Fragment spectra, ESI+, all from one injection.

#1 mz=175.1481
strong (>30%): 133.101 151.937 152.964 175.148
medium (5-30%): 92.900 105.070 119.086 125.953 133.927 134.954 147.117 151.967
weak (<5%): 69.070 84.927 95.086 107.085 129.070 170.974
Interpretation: Ion formula C13H19+; adduct and structure open. This scan alone may not settle the call. Retention 3.8 min.

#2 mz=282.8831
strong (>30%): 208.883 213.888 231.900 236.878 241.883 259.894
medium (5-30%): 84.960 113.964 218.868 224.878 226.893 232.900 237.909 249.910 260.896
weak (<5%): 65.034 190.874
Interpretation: Likely inorganic or metal-containing ion. (p = 0.80). Retention 11.9 min.

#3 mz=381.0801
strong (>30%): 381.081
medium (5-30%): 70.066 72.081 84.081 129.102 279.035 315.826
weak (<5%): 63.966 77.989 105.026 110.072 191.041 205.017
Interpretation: Likely inorganic or metal-containing ion. This scan alone may not settle the call. (p = 0.71). Retention 0.3 min.

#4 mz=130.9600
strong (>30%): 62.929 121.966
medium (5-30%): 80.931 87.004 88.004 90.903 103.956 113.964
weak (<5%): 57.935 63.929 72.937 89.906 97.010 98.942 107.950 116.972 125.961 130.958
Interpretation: Likely inorganic or metal-containing ion. (p = 0.80). Retention 7.9 min.

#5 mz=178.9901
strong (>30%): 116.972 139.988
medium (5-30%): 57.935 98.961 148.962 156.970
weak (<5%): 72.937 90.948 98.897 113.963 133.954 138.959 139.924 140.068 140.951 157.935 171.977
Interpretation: Likely inorganic or metal-containing ion. (p = 0.80). Retention 8.1 min.

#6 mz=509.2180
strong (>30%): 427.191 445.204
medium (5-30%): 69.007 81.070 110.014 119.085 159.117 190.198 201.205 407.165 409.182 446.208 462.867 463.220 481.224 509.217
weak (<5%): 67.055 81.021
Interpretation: Precursor loses CO to 481.224, CH2O2 + H2O to 445.204. Small ions: 159.117 C12H15+, 119.085 C9H11+, 81.070 C6H9+. No formula scored well. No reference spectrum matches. Retention 4.7 min.

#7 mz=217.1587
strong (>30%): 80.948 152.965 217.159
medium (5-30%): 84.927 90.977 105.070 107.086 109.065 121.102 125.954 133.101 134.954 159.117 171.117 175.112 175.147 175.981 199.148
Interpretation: Ion formula C15H21O+; adduct and structure open. Some main peaks are unassigned, so the spectrum may be mixed. Retention 6.1 min.

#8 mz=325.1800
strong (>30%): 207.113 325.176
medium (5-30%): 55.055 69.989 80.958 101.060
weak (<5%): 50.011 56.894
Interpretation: Small ions: 101.060 C5H9O2+, 55.055 C4H7+. No formula scored well. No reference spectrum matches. Retention 1.9 min.

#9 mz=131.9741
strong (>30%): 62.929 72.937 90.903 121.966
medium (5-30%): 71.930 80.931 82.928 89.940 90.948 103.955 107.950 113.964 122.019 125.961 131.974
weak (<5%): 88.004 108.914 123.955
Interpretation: Likely inorganic or metal-containing ion. (p = 0.80). Retention 12.0 min.

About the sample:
Organism: Rattus
Mass spectrometer: Q Exactive
Preparation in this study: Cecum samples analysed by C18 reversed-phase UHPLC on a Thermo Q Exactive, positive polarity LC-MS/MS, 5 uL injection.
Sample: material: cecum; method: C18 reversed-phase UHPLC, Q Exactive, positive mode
Study: SEED - Rat Cecum
